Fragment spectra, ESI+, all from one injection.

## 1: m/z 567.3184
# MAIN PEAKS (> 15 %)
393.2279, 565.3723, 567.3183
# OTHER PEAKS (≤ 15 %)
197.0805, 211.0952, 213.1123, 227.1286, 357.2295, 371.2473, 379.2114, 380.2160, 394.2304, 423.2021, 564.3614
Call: Tentative composition C28H48NaO10+. tR 7.4 min.
Annotated peaks: 213.1123 = C11H17O4+ | 227.1286 = C12H19O4+ | 357.2295 = C19H33O6+ | 423.2021 = C20H32NaO8+ | 567.3183 = C28H48NaO10+ precursor

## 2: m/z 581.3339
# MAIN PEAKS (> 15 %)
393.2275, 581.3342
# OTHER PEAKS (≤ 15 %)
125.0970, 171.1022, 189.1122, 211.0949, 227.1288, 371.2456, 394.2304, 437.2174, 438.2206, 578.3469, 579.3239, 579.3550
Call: Tentative composition C29H50NaO10+. tR 7.6 min.
Annotated peaks: 171.1022 = C9H15O3+ | 189.1122 = C9H17O4+ | 227.1288 = C12H19O4+ | 371.2456 = C20H35O6+ | 437.2174 = C21H34NaO8+ | 581.3342 = C29H50NaO10+ precursor

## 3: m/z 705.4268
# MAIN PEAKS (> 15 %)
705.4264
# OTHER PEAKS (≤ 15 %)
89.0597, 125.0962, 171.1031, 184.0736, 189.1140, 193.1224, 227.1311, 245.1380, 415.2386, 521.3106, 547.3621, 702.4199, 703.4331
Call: By mass alone: 89.0597 C4H9O2+. tR 7.5 min.

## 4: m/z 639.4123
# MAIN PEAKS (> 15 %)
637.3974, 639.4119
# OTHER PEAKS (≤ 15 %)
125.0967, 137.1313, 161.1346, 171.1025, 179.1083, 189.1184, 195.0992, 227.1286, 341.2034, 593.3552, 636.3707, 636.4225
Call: Unassigned. tR 7.7 min.

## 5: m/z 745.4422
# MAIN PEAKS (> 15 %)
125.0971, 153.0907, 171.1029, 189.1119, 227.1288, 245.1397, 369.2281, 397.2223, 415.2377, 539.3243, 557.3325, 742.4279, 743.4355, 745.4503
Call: No confident match or formula. tR 7.3 min.

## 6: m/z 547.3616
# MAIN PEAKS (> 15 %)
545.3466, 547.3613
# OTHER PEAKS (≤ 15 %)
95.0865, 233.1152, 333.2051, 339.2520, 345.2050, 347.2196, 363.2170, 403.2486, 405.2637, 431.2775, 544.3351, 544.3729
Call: Tentative formulas, best first: C32H51O7+ 0.23. By mass alone: 95.0865 C7H11+. tR 7.7 min.

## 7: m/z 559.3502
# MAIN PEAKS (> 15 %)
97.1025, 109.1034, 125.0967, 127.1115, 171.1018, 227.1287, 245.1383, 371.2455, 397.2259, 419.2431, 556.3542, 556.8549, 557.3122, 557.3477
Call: Tentative composition C29H51O10+. Class: Glycerolipids. This ion alone may not settle the call. tR 7.6 min.
Annotated peaks: 97.1025 = C7H13+ | 127.1115 = C8H15O+ | 171.1018 = C9H15O3+ | 227.1287 = C12H19O4+ | 245.1383 = C12H21O5+ | 371.2455 = C20H35O6+ | 397.2259 = C21H33O7+

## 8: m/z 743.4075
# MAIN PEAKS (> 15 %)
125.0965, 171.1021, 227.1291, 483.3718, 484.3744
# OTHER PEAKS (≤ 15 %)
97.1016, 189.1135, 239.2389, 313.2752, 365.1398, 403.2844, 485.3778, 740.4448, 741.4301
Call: A weak lead: PI 25:1;O2, C34H63O15P, [M+H]+. tR 7.4 min.
Annotated peaks: 97.1016 = C7H13+ | 171.1021 = C9H15O3+ | 189.1135 = C9H17O4+ | 227.1291 = C12H19O4+ | 239.2389 = C16H31O+ | 313.2752 = C19H37O3+ | 403.2844 = C25H39O4+

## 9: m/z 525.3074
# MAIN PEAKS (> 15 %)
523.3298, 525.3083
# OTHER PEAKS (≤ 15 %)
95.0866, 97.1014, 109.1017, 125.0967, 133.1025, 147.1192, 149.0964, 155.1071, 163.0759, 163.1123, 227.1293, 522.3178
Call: By mass alone: 109.1017 C8H13+, 97.1014 C7H13+, 95.0866 C7H11+. tR 7.3 min.

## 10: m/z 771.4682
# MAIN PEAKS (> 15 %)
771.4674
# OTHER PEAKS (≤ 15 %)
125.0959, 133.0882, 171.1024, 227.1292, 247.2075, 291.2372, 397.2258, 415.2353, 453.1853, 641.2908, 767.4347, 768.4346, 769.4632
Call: Unassigned. tR 7.4 min.

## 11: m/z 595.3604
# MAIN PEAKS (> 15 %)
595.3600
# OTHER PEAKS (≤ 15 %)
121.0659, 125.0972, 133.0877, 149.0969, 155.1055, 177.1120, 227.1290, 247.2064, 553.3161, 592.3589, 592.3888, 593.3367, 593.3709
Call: Neutral losses: C3H6 to 553.3161. tR 7.5 min.

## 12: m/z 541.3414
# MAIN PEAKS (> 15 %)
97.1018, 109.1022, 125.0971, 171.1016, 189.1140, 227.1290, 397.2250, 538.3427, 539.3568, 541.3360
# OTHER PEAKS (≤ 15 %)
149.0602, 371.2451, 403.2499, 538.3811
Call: Tentative composition C29H49O9+. This ion alone may not settle the call. tR 7.6 min.
Annotated peaks: 97.1018 = C7H13+ | 109.1022 = C8H13+ | 149.0602 = C9H9O2+ | 171.1016 = C9H15O3+ | 189.1140 = C9H17O4+ | 227.1290 = C12H19O4+ | 371.2451 = C20H35O6+ | 397.2250 = C21H33O7+ | 541.3360 = C29H49O9+ precursor

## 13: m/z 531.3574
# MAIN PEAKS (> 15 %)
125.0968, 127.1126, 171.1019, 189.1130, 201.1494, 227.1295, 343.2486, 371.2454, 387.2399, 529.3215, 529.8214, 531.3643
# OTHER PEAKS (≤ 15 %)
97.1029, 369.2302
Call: By mass alone: 97.1029 C7H13+. tR 7.5 min.

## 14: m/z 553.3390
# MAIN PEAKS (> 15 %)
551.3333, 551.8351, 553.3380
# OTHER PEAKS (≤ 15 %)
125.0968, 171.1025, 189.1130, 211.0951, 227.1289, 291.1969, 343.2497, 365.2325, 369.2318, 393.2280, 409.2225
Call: Tentative composition C28H50NaO9+. tR 7.5 min.

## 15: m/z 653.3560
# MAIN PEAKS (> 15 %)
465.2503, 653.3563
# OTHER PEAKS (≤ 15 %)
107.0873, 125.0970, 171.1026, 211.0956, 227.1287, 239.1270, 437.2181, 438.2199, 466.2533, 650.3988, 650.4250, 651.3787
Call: Tentative composition C32H54NaO12+. tR 7.2 min.
Annotated peaks: 107.0873 = C8H11+ | 171.1026 = C9H15O3+ | 227.1287 = C12H19O4+ | 653.3563 = C32H54NaO12+ precursor

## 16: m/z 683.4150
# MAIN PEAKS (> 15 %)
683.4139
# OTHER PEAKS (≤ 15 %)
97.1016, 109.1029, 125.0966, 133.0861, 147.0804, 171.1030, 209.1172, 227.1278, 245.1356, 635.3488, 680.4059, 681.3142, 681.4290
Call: By mass alone: 109.1029 C8H13+, 97.1016 C7H13+. tR 7.5 min.

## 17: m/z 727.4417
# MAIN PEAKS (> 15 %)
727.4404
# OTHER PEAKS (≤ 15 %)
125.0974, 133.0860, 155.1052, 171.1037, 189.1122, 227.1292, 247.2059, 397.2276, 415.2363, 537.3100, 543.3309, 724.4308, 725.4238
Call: Tentative formulas, best first: C37H63N2O12+ 0.38. tR 7.4 min.

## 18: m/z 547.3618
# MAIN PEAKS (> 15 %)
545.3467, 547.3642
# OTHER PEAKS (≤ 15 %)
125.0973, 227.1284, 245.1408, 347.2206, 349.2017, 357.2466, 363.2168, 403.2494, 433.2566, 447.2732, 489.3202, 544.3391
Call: Tentative formulas, best first: C32H51O7+ 0.47. tR 7.2 min.

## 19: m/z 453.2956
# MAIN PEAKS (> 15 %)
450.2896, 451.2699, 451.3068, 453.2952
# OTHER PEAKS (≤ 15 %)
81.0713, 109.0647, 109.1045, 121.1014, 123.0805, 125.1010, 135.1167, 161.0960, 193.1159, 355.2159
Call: By mass alone: 81.0713 C6H9+. tR 7.9 min.

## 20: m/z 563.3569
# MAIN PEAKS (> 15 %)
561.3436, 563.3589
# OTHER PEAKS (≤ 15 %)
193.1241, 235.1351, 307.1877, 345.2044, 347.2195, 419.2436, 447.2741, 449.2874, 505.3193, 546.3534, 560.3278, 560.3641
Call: Tentative composition C30H52NaO8+. This scan alone may not settle the call. tR 7.7 min.

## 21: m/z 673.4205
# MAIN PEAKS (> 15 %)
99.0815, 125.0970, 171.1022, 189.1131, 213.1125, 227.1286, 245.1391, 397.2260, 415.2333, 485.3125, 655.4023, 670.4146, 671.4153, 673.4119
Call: Not annotated. tR 8.0 min.

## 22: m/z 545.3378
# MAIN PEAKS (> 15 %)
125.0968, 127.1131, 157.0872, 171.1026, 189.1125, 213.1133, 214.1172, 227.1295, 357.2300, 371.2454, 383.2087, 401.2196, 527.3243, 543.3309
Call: Tentative formulas, best first: C34H45N2O4+ 0.52; C28H49O10+ 0.37. Top candidate: [M+H]+ of C34H44N2O4. Assuming C34H45N2O4+: peaks explained: 527.3243 C34H43N2O3+, 401.2196 C26H29N2O2+, 227.1295 C12H19O4+, 213.1133 C11H17O4+, 189.1125 C9H17O4+, 171.1026 C9H15O3+, 157.0872 C8H13O3+, 127.1131 C8H15O+. Neutral losses: H2O to 527.3243. tR 7.4 min.

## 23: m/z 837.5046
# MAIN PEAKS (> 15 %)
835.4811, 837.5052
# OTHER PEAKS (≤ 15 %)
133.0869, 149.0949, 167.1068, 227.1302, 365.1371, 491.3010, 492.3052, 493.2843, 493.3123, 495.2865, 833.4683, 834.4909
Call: No annotation. tR 7.4 min.

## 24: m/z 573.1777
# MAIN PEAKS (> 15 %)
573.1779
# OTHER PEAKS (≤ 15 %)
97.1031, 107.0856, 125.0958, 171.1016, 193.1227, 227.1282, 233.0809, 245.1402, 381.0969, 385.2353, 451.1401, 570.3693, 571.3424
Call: Tentative composition C30H30NaO10+. This scan alone may not settle the call. tR 7.3 min.
Annotated peaks: 107.0856 = C8H11+ | 171.1016 = C9H15O3+ | 193.1227 = C12H17O2+ | 227.1282 = C12H19O4+ | 245.1402 = C12H21O5+ | 573.1779 = C30H30NaO10+ precursor
Ranked candidates for C30H30O10 [M+Na]+: 13% O=C(OCCOCCOC(=O)c1ccccc1C(=O)OCCOCCOC(=O)c1ccccc1)c1ccccc1 (in silico) | 87% something else

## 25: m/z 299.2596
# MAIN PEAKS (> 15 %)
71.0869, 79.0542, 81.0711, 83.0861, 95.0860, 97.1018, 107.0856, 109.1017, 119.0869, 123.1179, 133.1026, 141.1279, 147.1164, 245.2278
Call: Tentatively 10-Oxooctadecanoic acid, CCCCCCCCC(=O)CCCCCCCCC(=O)O (C18H34O3, [M+H]+). tR 7.9 min.
Annotated peaks: 71.0869 = C5H11+ | 79.0542 = C6H7+ | 81.0711 = C6H9+ | 83.0861 = C6H11+ | 95.0860 = C7H11+ | 97.1018 = C7H13+ | 107.0856 = C8H11+ | 109.1017 = C8H13+ | 119.0869 = C9H11+ | 123.1179 = C9H15+ | 133.1026 = C10H13+ | 141.1279 = C9H17O+ | 147.1164 = C11H15+ | 245.2278 = C18H29+ loss of 3 H2O
Ranked candidates for C18H34O3 [M+H]+: 65% 10-Oxooctadecanoic acid, CCCCCCCCC(=O)CCCCCCCCC(=O)O | 35% something else

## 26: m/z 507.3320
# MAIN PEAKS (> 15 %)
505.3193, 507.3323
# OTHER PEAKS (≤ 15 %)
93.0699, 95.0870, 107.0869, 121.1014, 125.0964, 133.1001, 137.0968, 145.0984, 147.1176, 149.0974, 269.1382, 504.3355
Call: Tentative formulas, best first: C29H47O7+ 0.52. Top candidate: [M+H]+ of C29H46O7. Assuming C29H47O7+: fragment formulas: 269.1382 C14H21O5+, 149.0974 C10H13O+, 147.1176 C11H15+, 137.0968 C9H13O+, 133.1001 C10H13+, 121.1014 C9H13+, 107.0869 C8H11+, 95.0870 C7H11+, 93.0699 C7H9+. tR 7.7 min.

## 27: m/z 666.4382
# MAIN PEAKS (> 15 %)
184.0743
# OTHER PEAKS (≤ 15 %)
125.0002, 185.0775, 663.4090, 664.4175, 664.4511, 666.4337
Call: Probably PC 25:1;O2, C33H64NO10P, as [M+H]+. tR 7.6 min.

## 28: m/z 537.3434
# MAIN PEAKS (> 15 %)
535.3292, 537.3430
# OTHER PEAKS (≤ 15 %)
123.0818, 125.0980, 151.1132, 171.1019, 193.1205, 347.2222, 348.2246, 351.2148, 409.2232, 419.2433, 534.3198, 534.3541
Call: Tentative formulas, best first: C30H49O8+ 0.81; C31H45N4O4+ 0.13. Top candidate: [M+H]+ of C30H48O8. Assuming C30H49O8+: peaks explained: 419.2433 C24H35O6+, 409.2232 C22H33O7+, 351.2148 C20H31O5+, 347.2222 C21H31O4+, 193.1205 C12H17O2+, 171.1019 C9H15O3+, 151.1132 C10H15O+, 123.0818 C8H11O+. tR 7.3 min.

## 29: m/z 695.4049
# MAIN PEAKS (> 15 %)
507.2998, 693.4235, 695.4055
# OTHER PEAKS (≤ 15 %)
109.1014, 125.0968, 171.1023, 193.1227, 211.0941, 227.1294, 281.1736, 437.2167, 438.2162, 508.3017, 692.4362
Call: Not annotated. tR 8.0 min.

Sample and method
Species: Homo sapiens
Instrument: maXis
Preparation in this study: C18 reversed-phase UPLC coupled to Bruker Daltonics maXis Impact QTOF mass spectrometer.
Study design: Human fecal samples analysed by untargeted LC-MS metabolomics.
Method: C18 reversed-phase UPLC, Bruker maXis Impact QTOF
Material: feces
Project: ONR - Human- QTOF
Keywords: human, fecal
Accession: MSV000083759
